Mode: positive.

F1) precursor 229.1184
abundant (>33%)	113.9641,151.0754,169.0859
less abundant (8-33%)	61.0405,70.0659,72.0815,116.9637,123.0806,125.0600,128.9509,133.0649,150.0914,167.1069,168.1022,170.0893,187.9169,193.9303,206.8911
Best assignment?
Tentative composition C10H17N2O4+. Eluted at 0.9 min.
Annotated peaks: 169.0859 = C9H13O3+ (loss of CH4N2O); 168.1022 = C9H14NO2+ (loss of CH3NO2); 151.0754 = C9H11O2+ (loss of CH6N2O2); 150.0914 = C9H12NO+ (loss of CH5NO3); 133.0649 = C9H9O+ (loss of CH8N2O3); 125.0600 = C7H9O2+ (loss of C3H8N2O2); 123.0806 = C8H11O+ (loss of C2H6N2O3); 72.0815 = C4H10N+ (loss of C6H7NO4); 70.0659 = C4H8N+ (loss of C6H9NO4)

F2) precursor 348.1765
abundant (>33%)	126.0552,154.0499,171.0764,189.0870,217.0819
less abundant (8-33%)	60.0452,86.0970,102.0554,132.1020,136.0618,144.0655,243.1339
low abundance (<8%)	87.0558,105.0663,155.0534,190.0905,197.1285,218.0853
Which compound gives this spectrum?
[M+H]+ of C14H25N3O7; a weak lead is Ser-Glu-Ile, CCC(C)C(NC(=O)C(CCC(=O)O)NC(=O)C(N)CO)C(=O)O or something close to it. Eluted at 1.0 min.
Structure candidates for C14H25N3O7 [M+H]+, most likely first: Ser-Glu-Leu, CC(C)CC(NC(=O)C(CCC(=O)O)NC(=O)C(N)CO)C(=O)O (0.24); Ser-Glu-Ile, CCC(C)C(NC(=O)C(CCC(=O)O)NC(=O)C(N)CO)C(=O)O (0.07); other (0.69)
Annotated peaks: 243.1339 = C11H19N2O4+ (loss of C3H7NO3); 217.0819 = C8H13N2O5+ (loss of C6H13NO2); 197.1285 = C10H17N2O2+ (loss of C4H9NO5); 189.0870 = C7H13N2O4+ (loss of C7H13NO3); 171.0764 = C7H11N2O3+ (loss of C7H15NO4); 154.0499 = C7H8NO3+ (loss of C7H18N2O4); 144.0655 = C6H10NO3+; 132.1020 = C6H14NO2+; 126.0552 = C6H8NO2+; 105.0663 = C3H9N2O2+; 102.0554 = C4H8NO2+; 87.0558 = C3H7N2O+; 86.0970 = C5H12N+; 60.0452 = C2H6NO+

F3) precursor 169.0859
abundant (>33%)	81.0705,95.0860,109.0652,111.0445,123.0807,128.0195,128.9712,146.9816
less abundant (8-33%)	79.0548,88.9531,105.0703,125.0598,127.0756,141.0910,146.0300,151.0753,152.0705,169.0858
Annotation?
Ion C9H13O3+, likely [M+H]+ of C9H12O3; structure open. Eluted at 0.9 min.
Structure candidates for C9H12O3 [M+H]+, most likely first: 3,5-dimethyl-5-(2-oxopropyl)furan-2-one, CC(=O)CC1(C)C=C(C)C(=O)O1 (0.19); 3-methyl-2-(3-oxobutyl)-2H-furan-5-one, CC(=O)CCC1OC(=O)C=C1C (0.08); CC(=O)CCC1=C(C)COC1=O (in silico) (0.07); CC(=O)CC1OC(=O)C(C)=C1C (in silico) (0.03); other (0.63)
Annotated peaks: 169.0858 = C9H13O3+ precursor; 151.0753 = C9H11O2+ (loss of H2O); 141.0910 = C8H13O2+ (loss of CO); 127.0756 = C7H11O2+ (loss of C2H2O); 125.0598 = C7H9O2+ (loss of C2H4O); 123.0807 = C8H11O+ (loss of CH2O2); 111.0445 = C6H7O2+ (loss of C3H6O); 109.0652 = C7H9O+ (loss of C2H4O2); 105.0703 = C8H9+ (loss of CH2O2 + H2O); 95.0860 = C7H11+ (loss of C2H2O3); 81.0705 = C6H9+ (loss of C3H4O3); 79.0548 = C6H7+ (loss of C3H6O3)

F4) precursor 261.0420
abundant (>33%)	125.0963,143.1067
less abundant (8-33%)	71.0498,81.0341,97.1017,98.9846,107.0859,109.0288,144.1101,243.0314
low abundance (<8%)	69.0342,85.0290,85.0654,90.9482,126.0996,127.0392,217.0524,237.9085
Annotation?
Mass differences fit H2O to 243.0314. Low-mass fragments fit 127.0392 C6H7O3+, 125.0963 C8H13O+, 109.0288 C6H5O2+, 107.0859 C8H11+, 85.0654 C5H9O+, 85.0290 C4H5O2+, 81.0341 C5H5O+, 71.0498 C4H7O+. Eluted at 0.9 min.

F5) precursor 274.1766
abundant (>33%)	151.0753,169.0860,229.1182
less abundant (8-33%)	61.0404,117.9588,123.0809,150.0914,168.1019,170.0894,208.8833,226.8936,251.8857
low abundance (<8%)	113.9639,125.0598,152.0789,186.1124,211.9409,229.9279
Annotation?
Tentative composition C12H24N3O4+. A better scan would help confirm this. Eluted at 0.9 min.
Structure candidates for C12H23N3O4 [M+H]+, most likely first: Gly-Val-Val, CC(C)C(NC(=O)C(NC(=O)CN)C(C)C)C(=O)O (0.25); other (0.75)
Annotated peaks: 229.1182 = C10H17N2O4+ (loss of C2H7N); 186.1124 = C9H16NO3+ (loss of C3H8N2O); 169.0860 = C9H13O3+ (loss of C3H11N3O); 168.1019 = C9H14NO2+ (loss of C3H10N2O2); 151.0753 = C9H11O2+ (loss of C3H13N3O2); 150.0914 = C9H12NO+ (loss of C3H12N2O3); 125.0598 = C7H9O2+ (loss of C5H15N3O2); 123.0809 = C8H11O+ (loss of C4H13N3O3)

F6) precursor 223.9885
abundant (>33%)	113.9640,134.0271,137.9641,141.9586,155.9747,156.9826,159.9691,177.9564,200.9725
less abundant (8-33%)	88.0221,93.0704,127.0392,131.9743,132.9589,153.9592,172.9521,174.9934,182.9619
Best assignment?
Reads as inorganic or metal-containing ion. Eluted at 0.9 min.

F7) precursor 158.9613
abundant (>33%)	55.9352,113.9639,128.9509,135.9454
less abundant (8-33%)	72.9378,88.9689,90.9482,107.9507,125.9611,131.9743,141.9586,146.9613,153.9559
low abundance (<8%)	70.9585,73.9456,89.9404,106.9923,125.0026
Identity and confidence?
Reads as inorganic or metal-containing ion. Eluted at 0.9 min.

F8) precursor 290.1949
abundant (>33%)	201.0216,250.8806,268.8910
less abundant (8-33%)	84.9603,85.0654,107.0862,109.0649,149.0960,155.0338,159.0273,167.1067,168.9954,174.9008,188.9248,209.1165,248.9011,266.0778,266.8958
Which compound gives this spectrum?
Low-mass fragments fit 107.0862 C8H11+, 85.0654 C5H9O+. Eluted at 1.0 min.

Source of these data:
Source: Homo sapiens
Acquired on: Q Exactive
Study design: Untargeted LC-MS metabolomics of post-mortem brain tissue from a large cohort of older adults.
Material: brain tissue
Title: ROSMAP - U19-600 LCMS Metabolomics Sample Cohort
